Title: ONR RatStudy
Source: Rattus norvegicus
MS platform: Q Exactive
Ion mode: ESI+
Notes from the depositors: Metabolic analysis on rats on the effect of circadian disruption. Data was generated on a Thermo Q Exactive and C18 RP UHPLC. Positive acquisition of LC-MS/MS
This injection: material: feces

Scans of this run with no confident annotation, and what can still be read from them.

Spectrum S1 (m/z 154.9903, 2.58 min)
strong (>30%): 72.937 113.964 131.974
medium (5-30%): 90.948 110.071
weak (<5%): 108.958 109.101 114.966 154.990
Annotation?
Likely inorganic or metal-containing ion. (p = 0.80)

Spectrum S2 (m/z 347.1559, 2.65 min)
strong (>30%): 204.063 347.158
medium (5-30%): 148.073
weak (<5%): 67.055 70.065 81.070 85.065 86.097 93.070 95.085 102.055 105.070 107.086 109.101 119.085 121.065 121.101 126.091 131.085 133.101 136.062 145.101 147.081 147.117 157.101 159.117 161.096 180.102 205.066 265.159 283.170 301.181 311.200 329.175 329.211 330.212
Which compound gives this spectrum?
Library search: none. No formula scored well. Low-mass fragments fit 145.101 C11H13+, 131.085 C10H11+, 119.085 C9H11+, 107.086 C8H11+, 95.085 C7H11+, 93.070 C7H9+, 86.097 C5H12N+, 81.070 C6H9+.

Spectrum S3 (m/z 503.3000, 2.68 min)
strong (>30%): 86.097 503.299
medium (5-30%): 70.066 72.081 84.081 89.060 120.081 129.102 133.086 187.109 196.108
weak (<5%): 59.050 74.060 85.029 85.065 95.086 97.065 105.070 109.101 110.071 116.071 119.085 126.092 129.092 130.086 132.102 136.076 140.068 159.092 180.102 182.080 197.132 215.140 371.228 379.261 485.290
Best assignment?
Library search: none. No formula scored well. Neutral losses: H2O to 485.290. Low-mass fragments fit 136.076 C8H10NO+, 120.081 C8H10N+, 119.085 C9H11+, 116.071 C5H10NO2+, 109.101 C8H13+, 95.086 C7H11+, 89.060 C4H9O2+, 86.097 C5H12N+, 84.081 C5H10N+, 74.060 C3H8NO+, 72.081 C4H10N+, 70.066 C4H8N+, 59.050 C3H7O+. Often a marker: 120.081 (phenylalanine immonium), 89.060 (polyethylene glycol unit), 86.097 (leucine or isoleucine immonium); isomers are possible.

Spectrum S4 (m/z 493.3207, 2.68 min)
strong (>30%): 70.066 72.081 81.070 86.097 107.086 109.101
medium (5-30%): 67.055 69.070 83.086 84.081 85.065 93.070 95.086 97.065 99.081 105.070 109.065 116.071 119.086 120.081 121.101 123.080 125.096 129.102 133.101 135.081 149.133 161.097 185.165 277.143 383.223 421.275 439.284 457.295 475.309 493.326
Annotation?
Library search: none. No formula scored well. Neutral losses: H2O to 475.309. Low-mass fragments fit 149.133 C11H17+, 135.081 C9H11O+, 133.101 C10H13+, 120.081 C8H10N+, 119.086 C9H11+, 116.071 C5H10NO2+, 109.101 C8H13+, 107.086 C8H11+, 105.070 C8H9+, 95.086 C7H11+, 93.070 C7H9+, 86.097 C5H12N+, 84.081 C5H10N+, 83.086 C6H11+, 81.070 C6H9+, 72.081 C4H10N+, 70.066 C4H8N+, 69.070 C5H9+, 67.055 C5H7+. Often a marker: 120.081 (phenylalanine immonium), 86.097 (leucine or isoleucine immonium), 84.081 (lysine or pipecolate immonium); isomers are possible.

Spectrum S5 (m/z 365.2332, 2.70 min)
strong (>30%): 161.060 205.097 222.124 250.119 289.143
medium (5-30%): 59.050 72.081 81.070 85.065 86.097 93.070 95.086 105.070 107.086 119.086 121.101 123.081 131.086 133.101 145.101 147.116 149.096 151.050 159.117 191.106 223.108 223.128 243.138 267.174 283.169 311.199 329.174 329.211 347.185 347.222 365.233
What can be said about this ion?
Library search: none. No formula scored well. Neutral losses: H2O to 347.222, 2 H2O to 329.211. Low-mass fragments fit 159.117 C12H15+, 147.116 C11H15+, 145.101 C11H13+, 133.101 C10H13+, 131.086 C10H11+, 119.086 C9H11+, 107.086 C8H11+, 105.070 C8H9+, 95.086 C7H11+, 93.070 C7H9+, 86.097 C5H12N+, 81.070 C6H9+, 72.081 C4H10N+, 59.050 C3H7O+. Often a marker: 86.097 (leucine or isoleucine immonium); isomers are possible.

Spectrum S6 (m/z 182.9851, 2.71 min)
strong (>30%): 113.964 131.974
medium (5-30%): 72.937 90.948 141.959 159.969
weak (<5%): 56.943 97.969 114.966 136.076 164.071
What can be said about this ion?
Likely inorganic or metal-containing ion. (p = 0.80)

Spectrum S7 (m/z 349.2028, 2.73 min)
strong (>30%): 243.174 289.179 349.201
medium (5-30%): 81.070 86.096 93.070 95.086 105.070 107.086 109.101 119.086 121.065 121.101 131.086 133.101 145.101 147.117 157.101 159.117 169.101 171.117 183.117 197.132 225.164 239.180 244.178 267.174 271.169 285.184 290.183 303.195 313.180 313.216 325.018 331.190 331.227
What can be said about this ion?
Ion C20H29O5+, likely [M+H]+ of C20H28O5; structure open. (p = 0.87).
Peak formulas, by exact mass: 81.070 C6H9+; 93.070 C7H9+; 95.086 C7H11+; 105.070 C8H9+; 107.086 C8H11+; 109.101 C8H13+; 119.086 C9H11+; 121.065 C8H9O+; 131.086 C10H11+; 133.101 C10H13+; 145.101 C11H13+; 147.117 C11H15+; 157.101 C12H13+; 159.117 C12H15+; 169.101 C13H13+; 171.117 C13H15+; 183.117 C14H15+; 197.132 C15H17+; 225.164 C17H21+; 239.180 C18H23+; 243.174 C17H23O+; 267.174 C19H23O+ (loss of CH6O4); 271.169 C18H23O2+ (loss of C2H6O3); 285.184 C19H25O2+ (loss of CH2O2 + H2O); 289.179 C18H25O3+ (loss of C2H4O2); 303.195 C19H27O3+ (loss of CH2O2); 313.180 C20H25O3+ (loss of 2 H2O); 331.190 C20H27O4+ (loss of H2O); 349.201 precursor
Structure candidates for C20H28O5 [M+H]+, most likely first: CC(=O)OC1CCC2(C)C(C1)CC1OC3OC(=O)C4(C)CCC2C1C34, p=0.05; Gibberellin A53, C=C1CC23CC1(O)CCC2C1(C)CCCC(C)(C(=O)O)C1C3C(=O)O, p=0.05; not listed, p=0.90

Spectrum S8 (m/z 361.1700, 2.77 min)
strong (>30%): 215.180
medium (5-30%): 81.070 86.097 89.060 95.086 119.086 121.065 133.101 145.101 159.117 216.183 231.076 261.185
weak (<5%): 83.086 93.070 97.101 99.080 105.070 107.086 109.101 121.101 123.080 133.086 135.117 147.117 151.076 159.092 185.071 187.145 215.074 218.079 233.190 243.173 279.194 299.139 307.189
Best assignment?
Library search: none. No formula scored well. Low-mass fragments fit 159.117 C12H15+, 145.101 C11H13+, 133.101 C10H13+, 119.086 C9H11+, 95.086 C7H11+, 89.060 C4H9O2+, 86.097 C5H12N+, 81.070 C6H9+.

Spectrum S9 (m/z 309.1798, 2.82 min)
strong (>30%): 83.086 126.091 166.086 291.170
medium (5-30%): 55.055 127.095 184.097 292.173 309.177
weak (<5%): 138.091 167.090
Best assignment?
Ion formula probably C16H25N2O4+. This spectrum alone may not be enough to confirm it. (p = 0.57).
Peak formulas, by exact mass: 55.055 C4H7+; 83.086 C6H11+; 126.091 C7H12NO+; 166.086 C9H12NO2+; 184.097 C9H14NO3+; 291.170 C16H23N2O3+ (loss of H2O)

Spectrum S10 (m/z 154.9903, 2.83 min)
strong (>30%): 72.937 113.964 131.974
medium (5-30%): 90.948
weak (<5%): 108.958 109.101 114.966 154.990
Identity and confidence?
Likely inorganic or metal-containing ion. (p = 0.80)

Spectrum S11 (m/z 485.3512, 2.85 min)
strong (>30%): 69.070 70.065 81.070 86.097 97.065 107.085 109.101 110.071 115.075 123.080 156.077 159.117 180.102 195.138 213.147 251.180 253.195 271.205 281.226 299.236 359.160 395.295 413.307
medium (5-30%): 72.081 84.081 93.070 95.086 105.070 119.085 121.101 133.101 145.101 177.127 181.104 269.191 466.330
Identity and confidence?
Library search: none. No formula scored well. Low-mass fragments fit 159.117 C12H15+, 145.101 C11H13+, 133.101 C10H13+, 119.085 C9H11+, 109.101 C8H13+, 107.085 C8H11+, 105.070 C8H9+, 95.086 C7H11+, 93.070 C7H9+, 86.097 C5H12N+, 84.081 C5H10N+, 81.070 C6H9+, 72.081 C4H10N+, 70.065 C4H8N+, 69.070 C5H9+. Often a marker: 86.097 (leucine or isoleucine immonium), 84.081 (lysine or pipecolate immonium), 70.065 (proline immonium); isomers are possible.

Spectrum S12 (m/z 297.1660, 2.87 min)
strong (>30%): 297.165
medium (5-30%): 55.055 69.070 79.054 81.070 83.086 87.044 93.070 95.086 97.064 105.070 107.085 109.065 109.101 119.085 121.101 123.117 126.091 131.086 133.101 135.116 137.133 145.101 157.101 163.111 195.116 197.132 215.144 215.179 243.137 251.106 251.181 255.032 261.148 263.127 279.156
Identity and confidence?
Ion formula probably C14H26NaO5+. This ion alone may not settle the call. (p = 0.65).
Peak formulas, by exact mass: 55.055 C4H7+; 69.070 C5H9+; 79.054 C6H7+; 81.070 C6H9+; 83.086 C6H11+; 87.044 C4H7O2+; 93.070 C7H9+; 95.086 C7H11+; 97.064 C6H9O+; 105.070 C8H9+; 107.085 C8H11+; 109.065 C7H9O+; 109.101 C8H13+; 119.085 C9H11+; 123.117 C9H15+; 131.086 C10H11+; 133.101 C10H13+; 135.116 C10H15+; 137.133 C10H17+; 145.101 C11H13+; 157.101 C12H13+; 163.111 C11H15O+; 279.156 C14H24NaO4+ (loss of H2O); 297.165 precursor

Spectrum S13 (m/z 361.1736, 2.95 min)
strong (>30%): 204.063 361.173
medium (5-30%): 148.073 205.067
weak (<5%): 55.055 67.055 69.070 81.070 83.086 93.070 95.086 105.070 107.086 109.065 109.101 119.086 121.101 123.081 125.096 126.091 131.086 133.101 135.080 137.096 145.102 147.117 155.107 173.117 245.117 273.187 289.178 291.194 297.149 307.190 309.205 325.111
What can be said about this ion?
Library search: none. No formula scored well. Low-mass fragments fit 109.101 C8H13+, 95.086 C7H11+, 81.070 C6H9+.

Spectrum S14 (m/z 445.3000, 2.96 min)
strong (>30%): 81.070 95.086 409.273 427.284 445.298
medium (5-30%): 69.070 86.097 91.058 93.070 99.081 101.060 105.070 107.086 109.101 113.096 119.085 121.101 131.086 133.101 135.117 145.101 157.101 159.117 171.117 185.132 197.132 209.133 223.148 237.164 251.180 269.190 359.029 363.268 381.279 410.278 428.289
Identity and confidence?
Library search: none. No formula scored well. Low-mass fragments fit 171.117 C13H15+, 159.117 C12H15+, 157.101 C12H13+, 145.101 C11H13+, 135.117 C10H15+, 133.101 C10H13+, 131.086 C10H11+, 119.085 C9H11+, 109.101 C8H13+, 107.086 C8H11+, 105.070 C8H9+, 95.086 C7H11+, 93.070 C7H9+, 86.097 C5H12N+, 81.070 C6H9+, 69.070 C5H9+. Often a marker: 86.097 (leucine or isoleucine immonium); isomers are possible.

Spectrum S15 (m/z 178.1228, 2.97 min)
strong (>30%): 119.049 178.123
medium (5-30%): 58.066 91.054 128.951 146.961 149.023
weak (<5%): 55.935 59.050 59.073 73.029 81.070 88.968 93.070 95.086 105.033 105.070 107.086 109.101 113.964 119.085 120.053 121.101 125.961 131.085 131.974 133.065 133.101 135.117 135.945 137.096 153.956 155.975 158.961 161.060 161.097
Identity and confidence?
[M]+ of C11H16NO; best candidate, uncertain: trimethyl(phenacyl)azanium, C[N+](C)(C)CC(=O)c1ccccc1. (p = 0.60).
Peak formulas, by exact mass: 58.066 C3H8N+; 59.050 C3H7O+; 81.070 C6H9+ (loss of C5H7NO); 91.054 C7H7+ (loss of C4H9NO); 93.070 C7H9+ (loss of C4H7NO); 95.086 C7H11+ (loss of C4H5NO); 105.033 C7H5O+ (loss of C4H11N); 105.070 C8H9+ (loss of C3H7NO); 107.086 C8H11+ (loss of C3H5NO); 119.049 C8H7O+ (loss of C3H9N); 119.085 C9H11+ (loss of C2H5NO); 133.101 C10H13+ (loss of CH3NO); 178.123 precursor
Structure candidates for C11H16NO [M]+, most likely first: trimethyl(phenacyl)azanium, C[N+](C)(C)CC(=O)c1ccccc1, p=0.60; not listed, p=0.40

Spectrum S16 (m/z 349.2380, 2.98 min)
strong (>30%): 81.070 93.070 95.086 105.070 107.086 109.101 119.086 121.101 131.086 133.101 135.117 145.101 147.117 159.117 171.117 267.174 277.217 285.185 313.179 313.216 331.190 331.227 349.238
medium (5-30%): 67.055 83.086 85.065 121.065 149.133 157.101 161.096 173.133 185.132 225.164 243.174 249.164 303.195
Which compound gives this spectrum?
Ion C21H33O4+, likely [M+H]+ of C21H32O4; structure open. (p = 0.78).
Peak formulas, by exact mass: 67.055 C5H7+; 81.070 C6H9+; 83.086 C6H11+; 85.065 C5H9O+; 93.070 C7H9+; 95.086 C7H11+; 105.070 C8H9+; 107.086 C8H11+; 109.101 C8H13+; 119.086 C9H11+; 121.065 C8H9O+; 131.086 C10H11+; 133.101 C10H13+; 135.117 C10H15+; 145.101 C11H13+; 147.117 C11H15+; 149.133 C11H17+; 157.101 C12H13+; 159.117 C12H15+; 161.096 C11H13O+; 171.117 C13H15+; 173.133 C13H17+; 185.132 C14H17+; 243.174 C17H23O+; 249.164 C19H21+; 267.174 C19H23O+ (loss of C2H10O3); 277.217 C18H29O2+ (loss of C3H4O2); 285.185 C19H25O2+ (loss of C2H8O2); 303.195 C19H27O3+ (loss of C2H6O); 313.216 C21H29O2+ (loss of 2 H2O); 331.227 C21H31O3+ (loss of H2O); 349.238 precursor
Structure candidates for C21H32O4 [M+H]+, most likely first: Alfadolone, CC12CC(=O)C3C(CCC4CC(O)CCC43C)C1CCC2C(=O)CO, p=0.48; CC(=O)C1CCC2C3CCC4CC(O)C(O)CC4(C)C3C(=O)CC12C, p=0.10; CC(=O)C1(O)CCC2C3CCC4CC(O)CCC4(C)C3C(=O)CC21C, p=0.07; CC(O)C1CCC2C3=CC(=O)C4CC(O)C(O)CC4(C)C3CCC21C, p=0.06; not listed, p=0.29
